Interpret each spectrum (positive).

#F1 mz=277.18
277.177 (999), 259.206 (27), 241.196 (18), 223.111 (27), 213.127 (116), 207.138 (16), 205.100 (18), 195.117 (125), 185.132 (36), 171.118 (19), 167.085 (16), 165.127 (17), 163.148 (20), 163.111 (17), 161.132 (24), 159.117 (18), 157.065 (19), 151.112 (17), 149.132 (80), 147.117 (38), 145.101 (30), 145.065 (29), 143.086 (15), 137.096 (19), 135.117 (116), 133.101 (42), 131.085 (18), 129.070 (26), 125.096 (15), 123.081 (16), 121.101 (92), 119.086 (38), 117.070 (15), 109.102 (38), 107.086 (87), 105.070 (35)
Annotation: Low-mass fragments fit 171.118 C13H15+, 165.127 C11H17O+, 163.148 C12H19+, 161.132 C12H17+, 159.117 C12H15+, 151.112 C10H15O+, 149.132 C11H17+, 147.117 C11H15+, 145.101 C11H13+, 143.086 C11H11+, 137.096 C9H13O+, 135.117 C10H15+, 133.101 C10H13+, 131.085 C10H11+, 129.070 C10H9+, 125.096 C8H13O+, 123.081 C8H11O+, 121.101 C9H13+, 119.086 C9H11+, 117.070 C9H9+, 109.102 C8H13+, 107.086 C8H11+, 105.070 C8H9+. Observed at 247 s.

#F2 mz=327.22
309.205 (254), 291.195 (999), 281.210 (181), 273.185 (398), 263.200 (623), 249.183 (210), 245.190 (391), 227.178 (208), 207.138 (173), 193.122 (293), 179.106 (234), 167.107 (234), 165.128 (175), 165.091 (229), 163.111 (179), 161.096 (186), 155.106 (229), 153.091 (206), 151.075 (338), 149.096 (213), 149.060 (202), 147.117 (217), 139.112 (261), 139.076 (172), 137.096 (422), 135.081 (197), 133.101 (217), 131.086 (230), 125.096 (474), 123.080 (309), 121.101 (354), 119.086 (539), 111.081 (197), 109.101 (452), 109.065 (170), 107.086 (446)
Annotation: Low-mass fragments fit 165.128 C11H17O+, 149.096 C10H13O+, 147.117 C11H15+, 139.112 C9H15O+, 137.096 C9H13O+, 135.081 C9H11O+, 133.101 C10H13+, 125.096 C8H13O+, 123.080 C8H11O+, 121.101 C9H13+, 119.086 C9H11+, 111.081 C7H11O+, 109.101 C8H13+, 109.065 C7H9O+, 107.086 C8H11+. Observed at 247 s.

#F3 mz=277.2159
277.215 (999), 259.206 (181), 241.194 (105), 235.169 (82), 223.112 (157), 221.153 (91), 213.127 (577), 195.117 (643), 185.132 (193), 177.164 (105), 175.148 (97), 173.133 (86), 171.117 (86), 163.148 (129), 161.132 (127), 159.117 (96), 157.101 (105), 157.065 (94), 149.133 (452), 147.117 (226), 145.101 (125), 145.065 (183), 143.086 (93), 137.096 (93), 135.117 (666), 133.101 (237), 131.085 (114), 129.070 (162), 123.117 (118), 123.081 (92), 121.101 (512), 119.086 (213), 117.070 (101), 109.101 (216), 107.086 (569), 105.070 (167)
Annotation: Low-mass fragments fit 173.133 C13H17+, 163.148 C12H19+, 161.132 C12H17+, 159.117 C12H15+, 149.133 C11H17+, 147.117 C11H15+, 145.101 C11H13+, 135.117 C10H15+, 133.101 C10H13+, 131.085 C10H11+, 123.117 C9H15+, 123.081 C8H11O+, 121.101 C9H13+, 119.086 C9H11+, 117.070 C9H9+, 109.101 C8H13+, 107.086 C8H11+, 105.070 C8H9+. Observed at 249 s.

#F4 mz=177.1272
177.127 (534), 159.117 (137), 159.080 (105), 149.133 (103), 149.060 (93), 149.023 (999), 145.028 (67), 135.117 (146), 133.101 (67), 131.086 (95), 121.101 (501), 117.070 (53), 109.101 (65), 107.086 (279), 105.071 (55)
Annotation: Low-mass fragments fit 159.117 C12H15+, 149.133 C11H17+, 135.117 C10H15+, 133.101 C10H13+, 131.086 C10H11+, 121.101 C9H13+, 117.070 C9H9+, 109.101 C8H13+, 107.086 C8H11+, 105.071 C8H9+. Observed at 250 s.

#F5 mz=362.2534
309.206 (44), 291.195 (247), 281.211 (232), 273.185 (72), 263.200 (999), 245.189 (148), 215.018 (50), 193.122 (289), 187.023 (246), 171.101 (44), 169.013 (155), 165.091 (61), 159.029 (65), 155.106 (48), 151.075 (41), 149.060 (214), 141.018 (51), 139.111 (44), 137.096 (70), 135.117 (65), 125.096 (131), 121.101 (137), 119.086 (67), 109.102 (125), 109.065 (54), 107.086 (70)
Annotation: Low-mass fragments fit 141.018 C6H5O4+, 137.096 C9H13O+, 135.117 C10H15+, 125.096 C8H13O+, 121.101 C9H13+, 119.086 C9H11+, 109.102 C8H13+, 109.065 C7H9O+, 107.086 C8H11+. Observed at 250 s.

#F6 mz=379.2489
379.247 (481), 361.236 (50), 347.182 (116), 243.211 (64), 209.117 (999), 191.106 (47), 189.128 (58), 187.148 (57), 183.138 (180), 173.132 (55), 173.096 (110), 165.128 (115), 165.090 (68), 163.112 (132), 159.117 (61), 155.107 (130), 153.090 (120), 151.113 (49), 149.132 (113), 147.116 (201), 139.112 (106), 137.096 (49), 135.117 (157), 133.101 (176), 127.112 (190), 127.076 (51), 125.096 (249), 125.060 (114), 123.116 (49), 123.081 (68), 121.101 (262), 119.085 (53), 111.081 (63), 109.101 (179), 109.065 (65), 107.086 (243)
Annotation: Low-mass fragments fit 173.132 C13H17+, 165.128 C11H17O+, 163.112 C11H15O+, 159.117 C12H15+, 155.107 C9H15O2+, 149.132 C11H17+, 147.116 C11H15+, 139.112 C9H15O+, 135.117 C10H15+, 133.101 C10H13+, 127.112 C8H15O+, 127.076 C7H11O2+, 125.096 C8H13O+, 125.060 C7H9O2+, 123.081 C8H11O+, 121.101 C9H13+, 119.085 C9H11+, 111.081 C7H11O+, 109.101 C8H13+, 109.065 C7H9O+, 107.086 C8H11+. Observed at 251 s.

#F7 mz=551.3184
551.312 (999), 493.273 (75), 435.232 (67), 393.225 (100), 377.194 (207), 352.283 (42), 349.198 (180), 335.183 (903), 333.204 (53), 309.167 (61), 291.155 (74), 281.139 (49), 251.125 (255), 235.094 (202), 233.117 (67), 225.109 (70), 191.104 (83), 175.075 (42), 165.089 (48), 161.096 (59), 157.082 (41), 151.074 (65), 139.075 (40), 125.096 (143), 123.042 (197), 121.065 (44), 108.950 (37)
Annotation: Low-mass fragments fit 125.096 C8H13O+. Observed at 251 s.

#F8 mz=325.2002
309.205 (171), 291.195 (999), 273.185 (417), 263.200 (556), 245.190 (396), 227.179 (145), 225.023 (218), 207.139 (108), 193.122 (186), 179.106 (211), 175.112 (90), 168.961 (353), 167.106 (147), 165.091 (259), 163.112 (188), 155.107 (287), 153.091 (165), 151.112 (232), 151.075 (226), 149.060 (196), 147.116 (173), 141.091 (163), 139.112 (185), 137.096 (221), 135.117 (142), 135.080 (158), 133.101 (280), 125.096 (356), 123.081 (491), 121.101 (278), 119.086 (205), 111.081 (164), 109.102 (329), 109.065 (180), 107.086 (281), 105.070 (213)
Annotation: Low-mass fragments fit 163.112 C11H15O+, 155.107 C9H15O2+, 151.112 C10H15O+, 147.116 C11H15+, 141.091 C8H13O2+, 139.112 C9H15O+, 137.096 C9H13O+, 135.117 C10H15+, 133.101 C10H13+, 125.096 C8H13O+, 123.081 C8H11O+, 121.101 C9H13+, 119.086 C9H11+, 111.081 C7H11O+, 109.102 C8H13+, 109.065 C7H9O+, 107.086 C8H11+, 105.070 C8H9+. Observed at 255 s.

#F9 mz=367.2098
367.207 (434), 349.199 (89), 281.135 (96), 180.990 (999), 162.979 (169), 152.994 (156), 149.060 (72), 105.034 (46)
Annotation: No annotation. Observed at 256 s.

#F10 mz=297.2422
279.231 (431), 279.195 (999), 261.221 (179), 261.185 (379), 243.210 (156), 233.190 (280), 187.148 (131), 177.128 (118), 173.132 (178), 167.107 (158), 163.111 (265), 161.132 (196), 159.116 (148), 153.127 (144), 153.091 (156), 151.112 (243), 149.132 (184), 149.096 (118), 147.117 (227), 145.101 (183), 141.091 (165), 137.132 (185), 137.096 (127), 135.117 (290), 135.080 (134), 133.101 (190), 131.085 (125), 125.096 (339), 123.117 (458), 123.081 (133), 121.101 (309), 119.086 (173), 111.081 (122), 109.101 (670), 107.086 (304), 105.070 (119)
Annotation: Low-mass fragments fit 151.112 C10H15O+, 149.132 C11H17+, 141.091 C8H13O2+, 137.132 C10H17+, 137.096 C9H13O+, 135.117 C10H15+, 125.096 C8H13O+, 123.117 C9H15+, 123.081 C8H11O+, 121.101 C9H13+, 111.081 C7H11O+, 109.101 C8H13+, 107.086 C8H11+. Observed at 257 s.

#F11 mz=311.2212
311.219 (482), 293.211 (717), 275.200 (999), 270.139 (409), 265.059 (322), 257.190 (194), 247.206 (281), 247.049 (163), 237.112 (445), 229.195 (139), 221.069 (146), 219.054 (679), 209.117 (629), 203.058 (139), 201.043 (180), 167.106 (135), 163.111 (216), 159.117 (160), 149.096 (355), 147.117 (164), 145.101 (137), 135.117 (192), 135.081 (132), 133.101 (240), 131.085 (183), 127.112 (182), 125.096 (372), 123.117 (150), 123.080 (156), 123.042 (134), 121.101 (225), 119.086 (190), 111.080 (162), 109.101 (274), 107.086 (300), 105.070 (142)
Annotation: Low-mass fragments fit 149.096 C10H13O+, 147.117 C11H15+, 135.117 C10H15+, 135.081 C9H11O+, 133.101 C10H13+, 127.112 C8H15O+, 125.096 C8H13O+, 123.117 C9H15+, 121.101 C9H13+, 119.086 C9H11+, 111.080 C7H11O+, 109.101 C8H13+, 107.086 C8H11+, 105.070 C8H9+. Observed at 258 s.

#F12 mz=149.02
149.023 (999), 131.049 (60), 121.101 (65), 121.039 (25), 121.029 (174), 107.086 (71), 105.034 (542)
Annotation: Not annotated. Observed at 258 s.

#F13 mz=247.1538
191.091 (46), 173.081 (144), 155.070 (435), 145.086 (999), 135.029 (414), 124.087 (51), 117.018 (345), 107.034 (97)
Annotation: Low-mass fragments fit 145.086 C7H13O3+. Observed at 259 s.

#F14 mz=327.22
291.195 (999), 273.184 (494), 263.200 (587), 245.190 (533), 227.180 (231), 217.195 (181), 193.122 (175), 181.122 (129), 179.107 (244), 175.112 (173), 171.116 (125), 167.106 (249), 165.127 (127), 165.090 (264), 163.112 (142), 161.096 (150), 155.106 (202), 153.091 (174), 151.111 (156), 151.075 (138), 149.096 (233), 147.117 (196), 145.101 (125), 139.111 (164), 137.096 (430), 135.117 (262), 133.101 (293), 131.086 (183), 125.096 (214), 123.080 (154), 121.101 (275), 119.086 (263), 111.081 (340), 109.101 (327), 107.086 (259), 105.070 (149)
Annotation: Low-mass fragments fit 165.127 C11H17O+, 163.112 C11H15O+, 147.117 C11H15+, 137.096 C9H13O+, 135.117 C10H15+, 133.101 C10H13+, 125.096 C8H13O+, 123.080 C8H11O+, 121.101 C9H13+, 119.086 C9H11+, 111.081 C7H11O+, 109.101 C8H13+, 107.086 C8H11+, 105.070 C8H9+. Observed at 262 s.

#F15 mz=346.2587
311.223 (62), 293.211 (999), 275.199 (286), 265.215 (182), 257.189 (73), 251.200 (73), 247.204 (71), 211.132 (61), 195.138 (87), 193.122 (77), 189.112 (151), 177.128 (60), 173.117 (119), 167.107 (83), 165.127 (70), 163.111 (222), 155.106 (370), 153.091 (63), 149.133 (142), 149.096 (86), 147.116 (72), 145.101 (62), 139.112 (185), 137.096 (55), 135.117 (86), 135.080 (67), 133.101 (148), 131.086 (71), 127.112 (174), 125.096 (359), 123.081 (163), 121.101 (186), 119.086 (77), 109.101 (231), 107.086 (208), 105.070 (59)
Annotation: Low-mass fragments fit 155.106 C9H15O2+, 145.101 C11H13+, 139.112 C9H15O+, 137.096 C9H13O+, 135.117 C10H15+, 135.080 C9H11O+, 133.101 C10H13+, 131.086 C10H11+, 127.112 C8H15O+, 125.096 C8H13O+, 123.081 C8H11O+, 121.101 C9H13+, 119.086 C9H11+, 109.101 C8H13+, 107.086 C8H11+, 105.070 C8H9+. Observed at 262 s.

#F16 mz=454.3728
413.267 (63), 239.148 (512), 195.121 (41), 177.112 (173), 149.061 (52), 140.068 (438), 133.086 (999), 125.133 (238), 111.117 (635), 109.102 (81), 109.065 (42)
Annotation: Low-mass fragments fit 133.086 C6H13O3+, 125.133 C9H17+, 111.117 C8H15+, 109.102 C8H13+. Commonly read as 133.086 (polyethylene glycol unit), though other structures fit. Observed at 263 s.

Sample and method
Organisms in the study include: Homo sapiens, Felis catus
MS platform: qExactive
Method: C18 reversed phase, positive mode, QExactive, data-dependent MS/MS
Extract: 70% methanol swab extract
Title: Fermentation Festival Samples GNPS
Accession: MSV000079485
